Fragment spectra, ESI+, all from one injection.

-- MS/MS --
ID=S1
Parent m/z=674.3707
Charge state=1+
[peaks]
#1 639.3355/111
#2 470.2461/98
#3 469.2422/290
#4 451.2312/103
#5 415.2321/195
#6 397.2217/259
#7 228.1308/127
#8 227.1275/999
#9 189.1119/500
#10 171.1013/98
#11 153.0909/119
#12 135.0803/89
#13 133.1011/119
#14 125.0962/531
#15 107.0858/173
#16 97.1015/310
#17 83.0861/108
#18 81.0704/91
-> Precursor loses H2O + NH3 to 639.3355. Fragments with one fitting formula: 133.1011 C10H13+, 107.0858 C8H11+, 97.1015 C7H13+, 83.0861 C6H11+, 81.0704 C6H9+. Observed at 299 s.

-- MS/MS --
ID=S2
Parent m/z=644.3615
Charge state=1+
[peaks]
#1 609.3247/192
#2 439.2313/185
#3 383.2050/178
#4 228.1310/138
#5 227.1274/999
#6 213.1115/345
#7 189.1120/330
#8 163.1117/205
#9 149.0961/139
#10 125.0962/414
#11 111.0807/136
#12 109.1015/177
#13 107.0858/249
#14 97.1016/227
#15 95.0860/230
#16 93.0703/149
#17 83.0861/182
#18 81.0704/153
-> Precursor loses H2O + NH3 to 609.3247. Fragments with one fitting formula: 163.1117 C11H15O+, 149.0961 C10H13O+, 111.0807 C7H11O+, 109.1015 C8H13+, 107.0858 C8H11+, 97.1016 C7H13+, 95.0860 C7H11+, 93.0703 C7H9+, 83.0861 C6H11+, 81.0704 C6H9+. Ranked ion formulas (unconfirmed): C36H54NO7S+, score 0.15. Observed at 300 s.

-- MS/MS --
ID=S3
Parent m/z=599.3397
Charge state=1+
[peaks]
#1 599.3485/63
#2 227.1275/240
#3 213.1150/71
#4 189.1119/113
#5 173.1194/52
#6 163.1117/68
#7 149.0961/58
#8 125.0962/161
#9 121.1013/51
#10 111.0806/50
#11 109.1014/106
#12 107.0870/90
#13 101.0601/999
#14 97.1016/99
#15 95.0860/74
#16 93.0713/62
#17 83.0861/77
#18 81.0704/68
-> Fragments with one fitting formula: 163.1117 C11H15O+, 149.0961 C10H13O+, 121.1013 C9H13+, 111.0806 C7H11O+, 109.1014 C8H13+, 101.0601 C5H9O2+, 97.1016 C7H13+, 95.0860 C7H11+, 83.0861 C6H11+, 81.0704 C6H9+. Observed at 297 s.

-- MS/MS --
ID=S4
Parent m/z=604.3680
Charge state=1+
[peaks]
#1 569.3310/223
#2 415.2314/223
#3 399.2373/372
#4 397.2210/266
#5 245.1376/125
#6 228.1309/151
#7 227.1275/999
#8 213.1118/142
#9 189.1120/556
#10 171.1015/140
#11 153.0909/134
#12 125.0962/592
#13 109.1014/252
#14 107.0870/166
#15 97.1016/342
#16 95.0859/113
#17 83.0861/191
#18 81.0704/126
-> Best ion formula, uncertain: C30H54NO11+. Observed at 301 s.
Assigned peaks: 81.0704 = C6H9+ | 83.0861 = C6H11+ | 95.0859 = C7H11+ | 97.1016 = C7H13+ | 109.1014 = C8H13+ | 153.0909 = C9H13O2+ | 171.1015 = C9H15O3+ | 189.1120 = C9H17O4+ | 213.1118 = C11H17O4+ | 227.1275 = C12H19O4+ | 245.1376 = C12H21O5+ | 397.2210 = C21H33O7+ | 399.2373 = C21H35O7+ | 569.3310 = C30H49O10+ loss of H2O + NH3

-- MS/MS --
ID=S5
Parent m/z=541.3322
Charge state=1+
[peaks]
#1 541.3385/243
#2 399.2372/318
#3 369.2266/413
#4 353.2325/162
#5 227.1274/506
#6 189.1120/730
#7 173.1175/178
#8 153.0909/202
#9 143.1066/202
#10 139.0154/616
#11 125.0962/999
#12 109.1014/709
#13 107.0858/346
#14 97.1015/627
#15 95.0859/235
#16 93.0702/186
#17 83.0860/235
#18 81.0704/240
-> Fragments with one fitting formula: 173.1175 C9H17O3+, 143.1066 C8H15O2+, 109.1014 C8H13+, 107.0858 C8H11+, 97.1015 C7H13+, 95.0859 C7H11+, 93.0702 C7H9+, 83.0860 C6H11+, 81.0704 C6H9+. Ranked ion formulas (unconfirmed): C27H50NaO9+, score 0.10. Observed at 300 s.

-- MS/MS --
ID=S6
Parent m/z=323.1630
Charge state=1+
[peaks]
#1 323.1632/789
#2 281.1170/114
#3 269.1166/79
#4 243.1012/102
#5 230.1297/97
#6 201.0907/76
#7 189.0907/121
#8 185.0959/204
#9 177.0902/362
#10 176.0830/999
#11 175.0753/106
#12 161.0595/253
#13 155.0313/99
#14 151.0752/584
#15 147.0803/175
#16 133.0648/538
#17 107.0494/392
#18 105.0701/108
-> Precursor loses C3H6 to 281.1170. Fragments with one fitting formula: 107.0494 C7H7O+, 105.0701 C8H9+. Ranked ion formulas (unconfirmed): C21H23O3+, score 0.30. Observed at 298 s.

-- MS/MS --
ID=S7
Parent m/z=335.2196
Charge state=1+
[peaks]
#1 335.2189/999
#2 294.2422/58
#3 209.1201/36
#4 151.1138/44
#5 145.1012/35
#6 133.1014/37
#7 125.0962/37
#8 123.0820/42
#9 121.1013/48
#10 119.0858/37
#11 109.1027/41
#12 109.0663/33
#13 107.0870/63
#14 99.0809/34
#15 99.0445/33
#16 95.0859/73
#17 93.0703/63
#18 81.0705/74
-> Likely formula C18H32O4 ([M+Na]+, ion C18H32NaO4+). A better scan would help confirm this. Estimated probability 0.74. Observed at 296 s.
Assigned peaks: 81.0705 = C6H9+ | 93.0703 = C7H9+ | 95.0859 = C7H11+ | 99.0445 = C5H7O2+ | 99.0809 = C6H11O+ | 119.0858 = C9H11+ | 121.1013 = C9H13+ | 133.1014 = C10H13+ | 145.1012 = C11H13+ | 335.2189 = C18H32NaO4+ (precursor)

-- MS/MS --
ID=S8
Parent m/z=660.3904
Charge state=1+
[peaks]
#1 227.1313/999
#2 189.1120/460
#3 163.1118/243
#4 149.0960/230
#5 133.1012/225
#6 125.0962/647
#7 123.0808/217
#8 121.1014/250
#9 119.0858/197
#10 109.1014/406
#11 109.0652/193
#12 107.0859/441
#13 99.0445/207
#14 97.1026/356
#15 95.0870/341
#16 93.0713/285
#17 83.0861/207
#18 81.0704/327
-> Fragments with one fitting formula: 163.1118 C11H15O+, 149.0960 C10H13O+, 133.1012 C10H13+, 121.1014 C9H13+, 119.0858 C9H11+, 109.1014 C8H13+, 109.0652 C7H9O+, 107.0859 C8H11+, 99.0445 C5H7O2+, 83.0861 C6H11+, 81.0704 C6H9+. Ranked ion formulas (unconfirmed): C40H54NO7+, score 0.14. Observed at 300 s.

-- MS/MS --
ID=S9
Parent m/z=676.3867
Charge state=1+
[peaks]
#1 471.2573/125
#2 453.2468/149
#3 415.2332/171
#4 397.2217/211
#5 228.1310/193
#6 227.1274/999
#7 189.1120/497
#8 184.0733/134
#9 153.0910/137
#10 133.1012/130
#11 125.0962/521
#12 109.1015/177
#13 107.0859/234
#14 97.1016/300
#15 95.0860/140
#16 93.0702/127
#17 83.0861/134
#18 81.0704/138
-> Fragments with one fitting formula: 133.1012 C10H13+, 109.1015 C8H13+, 107.0859 C8H11+, 97.1016 C7H13+, 95.0860 C7H11+, 93.0702 C7H9+, 83.0861 C6H11+, 81.0704 C6H9+. Observed at 297 s.

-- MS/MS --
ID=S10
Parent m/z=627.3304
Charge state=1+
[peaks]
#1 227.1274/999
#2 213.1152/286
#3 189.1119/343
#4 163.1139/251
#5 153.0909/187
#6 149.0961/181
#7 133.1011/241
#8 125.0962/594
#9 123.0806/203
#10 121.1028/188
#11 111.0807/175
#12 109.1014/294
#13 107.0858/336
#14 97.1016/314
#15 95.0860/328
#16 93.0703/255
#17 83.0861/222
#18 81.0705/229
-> Ranked ion formulas (unconfirmed): C39H47O7+, score 0.54; C31H51N2O9S+, score 0.13. If right, neutral C39H46O7, [M+H]+. Assuming C39H47O7+: assigned ions: 227.1274 C12H19O4+, 189.1119 C9H17O4+, 153.0909 C9H13O2+, 149.0961 C10H13O+, 133.1011 C10H13+, 111.0807 C7H11O+, 109.1014 C8H13+, 107.0858 C8H11+, 97.1016 C7H13+, 95.0860 C7H11+, 93.0703 C7H9+, 83.0861 C6H11+, 81.0705 C6H9+. Observed at 301 s.

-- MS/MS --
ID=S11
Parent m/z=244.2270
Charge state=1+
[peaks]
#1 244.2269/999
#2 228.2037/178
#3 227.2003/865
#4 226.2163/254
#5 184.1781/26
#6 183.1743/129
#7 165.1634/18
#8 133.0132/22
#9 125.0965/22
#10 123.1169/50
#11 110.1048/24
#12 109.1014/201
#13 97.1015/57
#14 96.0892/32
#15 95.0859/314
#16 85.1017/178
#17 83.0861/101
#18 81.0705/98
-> [M+H]+ of C14H29NO2; a weak lead is N-lauroylethanolamine, CCCCCCCCCCCC(=O)NCCO or something close to it. Class: Organonitrogen compounds. Estimated probability 0.52. Observed at 297 s.
Possible structures for C14H29NO2 [M+H]+ (probability): N-lauroylethanolamine, CCCCCCCCCCCC(=O)NCCO (0.52) | N-(3-hydroxypropyl)undecanamide, CCCCCCCCCCC(=O)NCCCO (0.11) | 2-aminoethyl dodecanoate, CCCCCCCCCCCC(=O)OCCN (0.05) | other (0.32)
Assigned peaks: 81.0705 = C6H9+ | 83.0861 = C6H11+ | 85.1017 = C6H13+ | 95.0859 = C7H11+ | 97.1015 = C7H13+ | 109.1014 = C8H13+ | 123.1169 = C9H15+ | 183.1743 = C12H23O+ loss of C2H7NO | 226.2163 = C14H28NO+ loss of H2O | 227.2003 = C14H27O2+ loss of NH3 | 244.2269 = C14H30NO2+ (precursor)

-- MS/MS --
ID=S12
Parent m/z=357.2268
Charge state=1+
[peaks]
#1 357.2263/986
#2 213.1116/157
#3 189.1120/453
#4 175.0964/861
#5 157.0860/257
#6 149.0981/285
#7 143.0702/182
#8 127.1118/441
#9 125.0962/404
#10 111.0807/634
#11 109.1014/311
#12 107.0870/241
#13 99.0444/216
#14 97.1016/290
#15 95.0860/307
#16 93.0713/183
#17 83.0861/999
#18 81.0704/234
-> Best ion formula, uncertain: C19H33O6+. The call may need more than this one scan. Estimated probability 0.71. Observed at 298 s.
Assigned peaks: 81.0704 = C6H9+ | 83.0861 = C6H11+ | 95.0860 = C7H11+ | 97.1016 = C7H13+ | 99.0444 = C5H7O2+ | 109.1014 = C8H13+ | 111.0807 = C7H11O+ | 127.1118 = C8H15O+ | 143.0702 = C7H11O3+ | 157.0860 = C8H13O3+ | 175.0964 = C8H15O4+ | 189.1120 = C9H17O4+ | 213.1116 = C11H17O4+ | 357.2263 = C19H33O6+ (precursor)

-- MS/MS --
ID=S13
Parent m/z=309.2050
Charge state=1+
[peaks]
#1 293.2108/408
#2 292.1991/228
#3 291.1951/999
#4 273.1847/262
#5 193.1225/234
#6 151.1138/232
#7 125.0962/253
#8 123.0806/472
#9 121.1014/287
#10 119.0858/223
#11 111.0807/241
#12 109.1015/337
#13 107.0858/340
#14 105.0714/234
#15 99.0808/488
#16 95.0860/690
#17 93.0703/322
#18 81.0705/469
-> A weak lead: FA 18:4;O2, C18H28O4, [M+H]+. Estimated probability 0.56. Observed at 302 s.
Assigned peaks: 81.0705 = C6H9+ | 93.0703 = C7H9+ | 95.0860 = C7H11+ | 99.0808 = C6H11O+ | 107.0858 = C8H11+ | 109.1015 = C8H13+ | 111.0807 = C7H11O+ | 119.0858 = C9H11+ | 121.1014 = C9H13+ | 193.1225 = C12H17O2+ | 273.1847 = C18H25O2+ loss of 2 H2O | 291.1951 = C18H27O3+ loss of H2O

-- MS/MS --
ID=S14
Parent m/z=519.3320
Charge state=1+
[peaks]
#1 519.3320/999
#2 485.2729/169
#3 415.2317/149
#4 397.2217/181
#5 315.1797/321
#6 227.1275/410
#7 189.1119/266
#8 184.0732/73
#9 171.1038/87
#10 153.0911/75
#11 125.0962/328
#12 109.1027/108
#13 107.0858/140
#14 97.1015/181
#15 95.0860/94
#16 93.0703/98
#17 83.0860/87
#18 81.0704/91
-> Ion formula C30H47O7+; adduct and structure open. A better scan would help confirm this. Estimated probability 0.92. Observed at 298 s.
Possible structures for C30H46O7 [M+H]+ (probability): Cucurbitacin F, CC(C)(O)C=CC(=O)C(C)(O)C1C(O)CC2(C)C3CC=C4C(CC(O)C(O)C4(C)C)C3(C)C(=O)CC12C (0.22) | Saponaceolide A, C=C1CCC(CCC2CCC3(OC2)OC2(O)CCC3(C)OC2(C)C)C(C)(C)C1CC=C1C(=O)OCC1O (0.04) | other (0.74)
Assigned peaks: 81.0704 = C6H9+ | 83.0860 = C6H11+ | 93.0703 = C7H9+ | 95.0860 = C7H11+ | 97.1015 = C7H13+ | 107.0858 = C8H11+ | 153.0911 = C9H13O2+ | 184.0732 = C9H12O4+• | 189.1119 = C9H17O4+ | 227.1275 = C12H19O4+ | 315.1797 = C16H27O6+ | 397.2217 = C21H33O7+ | 519.3320 = C30H47O7+ (precursor)

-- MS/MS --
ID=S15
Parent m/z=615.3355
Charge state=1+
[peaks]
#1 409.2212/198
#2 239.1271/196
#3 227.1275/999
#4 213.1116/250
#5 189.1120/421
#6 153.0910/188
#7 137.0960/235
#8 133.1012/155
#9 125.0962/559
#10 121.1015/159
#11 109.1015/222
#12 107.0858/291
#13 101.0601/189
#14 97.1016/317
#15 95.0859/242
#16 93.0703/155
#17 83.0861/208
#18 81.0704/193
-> Best ion formula, uncertain: C29H52NaO12+. This ion alone may not settle the call. Estimated probability 0.53. Observed at 298 s.
Assigned peaks: 81.0704 = C6H9+ | 83.0861 = C6H11+ | 93.0703 = C7H9+ | 95.0859 = C7H11+ | 97.1016 = C7H13+ | 101.0601 = C5H9O2+ | 107.0858 = C8H11+ | 109.1015 = C8H13+ | 121.1015 = C9H13+ | 133.1012 = C10H13+ | 137.0960 = C9H13O+ | 153.0910 = C9H13O2+ | 189.1120 = C9H17O4+ | 213.1116 = C11H17O4+ | 227.1275 = C12H19O4+ | 239.1271 = C13H19O4+ | 409.2212 = C20H34NaO7+

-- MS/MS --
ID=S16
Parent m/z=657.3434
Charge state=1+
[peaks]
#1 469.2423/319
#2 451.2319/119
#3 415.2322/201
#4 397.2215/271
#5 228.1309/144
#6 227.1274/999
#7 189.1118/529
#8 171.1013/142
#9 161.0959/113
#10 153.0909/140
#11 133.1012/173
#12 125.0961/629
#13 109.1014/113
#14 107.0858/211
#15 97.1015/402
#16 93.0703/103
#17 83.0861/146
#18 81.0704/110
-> Fragments with one fitting formula: 133.1012 C10H13+, 109.1014 C8H13+, 107.0858 C8H11+, 97.1015 C7H13+, 93.0703 C7H9+, 83.0861 C6H11+, 81.0704 C6H9+. Observed at 299 s.

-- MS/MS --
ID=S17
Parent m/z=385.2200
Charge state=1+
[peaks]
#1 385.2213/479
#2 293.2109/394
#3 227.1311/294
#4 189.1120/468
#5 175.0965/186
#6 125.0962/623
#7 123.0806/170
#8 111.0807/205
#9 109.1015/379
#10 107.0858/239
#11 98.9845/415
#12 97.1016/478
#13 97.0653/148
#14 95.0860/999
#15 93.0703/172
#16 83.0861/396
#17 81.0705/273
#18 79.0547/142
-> Best ion formula, uncertain: C20H33O7+. A better scan would help confirm this. Estimated probability 0.65. Observed at 297 s.
Assigned peaks: 79.0547 = C6H7+ | 81.0705 = C6H9+ | 83.0861 = C6H11+ | 93.0703 = C7H9+ | 95.0860 = C7H11+ | 97.0653 = C6H9O+ | 97.1016 = C7H13+ | 107.0858 = C8H11+ | 109.1015 = C8H13+ | 111.0807 = C7H11O+ | 175.0965 = C8H15O4+ | 189.1120 = C9H17O4+ | 293.2109 = C18H29O3+ loss of C2H4O4 | 385.2213 = C20H33O7+ (precursor)

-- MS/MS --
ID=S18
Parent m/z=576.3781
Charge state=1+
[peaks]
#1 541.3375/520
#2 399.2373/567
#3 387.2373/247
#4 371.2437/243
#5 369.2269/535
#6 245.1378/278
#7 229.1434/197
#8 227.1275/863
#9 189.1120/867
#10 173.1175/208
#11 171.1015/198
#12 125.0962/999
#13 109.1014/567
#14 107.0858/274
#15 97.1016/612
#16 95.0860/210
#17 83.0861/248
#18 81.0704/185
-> Best ion formula, uncertain: C26H58NO10S+. The call may need more than this one scan. Estimated probability 0.54. Observed at 301 s.
Possible structures for C26H54O10S [M+NH4]+ (probability): CCCCCCCCCCCCCCOCCOCCOCCOCCOCCOCCOS(=O)(=O)O (0.26) | other (0.74)
Assigned peaks: 81.0704 = C6H9+ | 83.0861 = C6H11+ | 95.0860 = C7H11+ | 97.1016 = C7H13+ | 107.0858 = C8H11+ | 109.1014 = C8H13+ | 171.1015 = C9H15O3+ | 173.1175 = C9H17O3+ | 189.1120 = C9H17O4+ | 227.1275 = C12H19O4+ | 229.1434 = C12H21O4+ | 245.1378 = C12H21O5+

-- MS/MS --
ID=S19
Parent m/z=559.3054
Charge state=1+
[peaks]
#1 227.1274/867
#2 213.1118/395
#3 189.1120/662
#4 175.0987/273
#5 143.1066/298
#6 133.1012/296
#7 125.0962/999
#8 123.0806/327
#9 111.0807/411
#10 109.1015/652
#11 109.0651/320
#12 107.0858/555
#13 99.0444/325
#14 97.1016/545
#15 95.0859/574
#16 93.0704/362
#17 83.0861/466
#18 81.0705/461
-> Ranked ion formulas (unconfirmed): C35H43O6+, score 0.74. Assuming C35H43O6+: main product ions: 227.1274 C12H19O4+, 213.1118 C11H17O4+, 189.1120 C9H17O4+, 143.1066 C8H15O2+, 133.1012 C10H13+, 111.0807 C7H11O+, 109.1015 C8H13+, 109.0651 C7H9O+, 107.0858 C8H11+, 99.0444 C5H7O2+, 97.1016 C7H13+, 95.0859 C7H11+, 93.0704 C7H9+, 83.0861 C6H11+, 81.0705 C6H9+. Observed at 296 s.

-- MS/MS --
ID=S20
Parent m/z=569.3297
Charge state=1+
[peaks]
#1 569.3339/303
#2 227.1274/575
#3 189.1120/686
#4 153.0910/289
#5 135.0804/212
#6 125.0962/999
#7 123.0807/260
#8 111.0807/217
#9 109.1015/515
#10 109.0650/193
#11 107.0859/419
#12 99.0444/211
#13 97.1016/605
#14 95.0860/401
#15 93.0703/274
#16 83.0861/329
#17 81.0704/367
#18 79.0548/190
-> Fragments with one fitting formula: 111.0807 C7H11O+, 109.1015 C8H13+, 109.0650 C7H9O+, 107.0859 C8H11+, 99.0444 C5H7O2+, 97.1016 C7H13+, 95.0860 C7H11+, 93.0703 C7H9+, 83.0861 C6H11+, 81.0704 C6H9+, 79.0548 C6H7+. Ranked ion formulas (unconfirmed): C30H49O10+, score 0.16; C28H50NaO10+, score 0.15. Observed at 302 s.

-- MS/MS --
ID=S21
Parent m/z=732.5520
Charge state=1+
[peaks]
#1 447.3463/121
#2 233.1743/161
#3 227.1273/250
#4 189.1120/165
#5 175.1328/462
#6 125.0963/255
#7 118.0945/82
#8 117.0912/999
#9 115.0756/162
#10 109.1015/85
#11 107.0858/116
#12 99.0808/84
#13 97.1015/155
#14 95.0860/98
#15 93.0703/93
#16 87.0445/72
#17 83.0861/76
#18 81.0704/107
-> Ranked ion formulas (unconfirmed): C40H79NO8P+, score 0.79. If right, neutral C40H78NO8P, [M+H]+. Assuming C40H79NO8P+: main product ions: 233.1743 C12H25O4+, 227.1273 C12H19O4+, 189.1120 C9H17O4+, 175.1328 C9H19O3+, 117.0912 C6H13O2+, 115.0756 C6H11O2+, 109.1015 C8H13+, 107.0858 C8H11+, 99.0808 C6H11O+, 97.1015 C7H13+, 95.0860 C7H11+, 93.0703 C7H9+, 87.0445 C4H7O2+, 83.0861 C6H11+, 81.0704 C6H9+. Observed at 300 s.

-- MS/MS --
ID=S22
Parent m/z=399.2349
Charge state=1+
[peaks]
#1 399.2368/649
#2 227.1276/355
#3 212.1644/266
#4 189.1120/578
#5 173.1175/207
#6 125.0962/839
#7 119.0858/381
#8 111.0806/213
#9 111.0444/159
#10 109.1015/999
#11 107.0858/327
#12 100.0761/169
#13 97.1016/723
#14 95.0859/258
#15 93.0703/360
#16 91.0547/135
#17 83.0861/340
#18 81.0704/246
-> Fragments with one fitting formula: 173.1175 C9H17O3+, 119.0858 C9H11+, 111.0806 C7H11O+, 111.0444 C6H7O2+, 109.1015 C8H13+, 107.0858 C8H11+, 100.0761 C5H10NO+, 97.1016 C7H13+, 95.0859 C7H11+, 93.0703 C7H9+, 91.0547 C7H7+, 83.0861 C6H11+, 81.0704 C6H9+. Observed at 302 s.

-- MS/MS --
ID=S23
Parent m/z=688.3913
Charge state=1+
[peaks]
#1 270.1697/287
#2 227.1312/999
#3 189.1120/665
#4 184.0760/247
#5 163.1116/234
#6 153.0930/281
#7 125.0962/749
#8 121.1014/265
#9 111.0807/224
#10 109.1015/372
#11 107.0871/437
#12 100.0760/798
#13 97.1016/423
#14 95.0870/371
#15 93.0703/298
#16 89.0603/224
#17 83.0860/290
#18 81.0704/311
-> Fragments with one fitting formula: 163.1116 C11H15O+, 121.1014 C9H13+, 111.0807 C7H11O+, 109.1015 C8H13+, 100.0760 C5H10NO+, 97.1016 C7H13+, 93.0703 C7H9+, 89.0603 C4H9O2+, 83.0860 C6H11+, 81.0704 C6H9+. Observed at 297 s.

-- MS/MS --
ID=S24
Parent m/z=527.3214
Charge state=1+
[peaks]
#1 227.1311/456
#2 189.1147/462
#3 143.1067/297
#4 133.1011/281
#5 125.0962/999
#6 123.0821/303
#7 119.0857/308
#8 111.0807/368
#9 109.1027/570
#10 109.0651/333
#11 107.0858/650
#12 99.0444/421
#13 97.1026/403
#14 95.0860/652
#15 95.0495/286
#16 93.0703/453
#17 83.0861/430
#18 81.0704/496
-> Best ion formula, uncertain: C28H47O9+. This ion alone may not settle the call. Estimated probability 0.74. Observed at 300 s.
Assigned peaks: 81.0704 = C6H9+ | 83.0861 = C6H11+ | 93.0703 = C7H9+ | 95.0495 = C6H7O+ | 95.0860 = C7H11+ | 99.0444 = C5H7O2+ | 107.0858 = C8H11+ | 109.0651 = C7H9O+ | 111.0807 = C7H11O+ | 119.0857 = C9H11+ | 133.1011 = C10H13+ | 143.1067 = C8H15O2+

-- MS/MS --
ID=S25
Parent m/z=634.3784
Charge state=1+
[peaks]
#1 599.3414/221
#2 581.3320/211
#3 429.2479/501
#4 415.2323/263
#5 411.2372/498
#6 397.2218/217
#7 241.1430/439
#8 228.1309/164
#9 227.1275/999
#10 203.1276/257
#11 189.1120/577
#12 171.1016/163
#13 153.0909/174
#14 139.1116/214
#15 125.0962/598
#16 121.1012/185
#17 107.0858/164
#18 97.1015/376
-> Best ion formula, uncertain: C31H56NO12+. Observed at 299 s.
Assigned peaks: 97.1015 = C7H13+ | 107.0858 = C8H11+ | 121.1012 = C9H13+ | 139.1116 = C9H15O+ | 153.0909 = C9H13O2+ | 171.1016 = C9H15O3+ | 189.1120 = C9H17O4+ | 203.1276 = C10H19O4+ | 227.1275 = C12H19O4+ | 241.1430 = C13H21O4+ | 397.2218 = C21H33O7+ | 411.2372 = C22H35O7+ | 415.2323 = C21H35O8+ | 429.2479 = C22H37O8+ | 581.3320 = C31H49O10+ loss of 2 H2O + NH3 | 599.3414 = C31H51O11+ loss of H2O + NH3

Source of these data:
Listed for the study as a whole: Homo sapiens, environmental samples
MS platform: Orbitrap (Q-Exactive)
Preparation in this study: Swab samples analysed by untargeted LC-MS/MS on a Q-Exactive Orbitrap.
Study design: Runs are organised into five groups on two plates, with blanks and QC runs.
Material: swab
Accession: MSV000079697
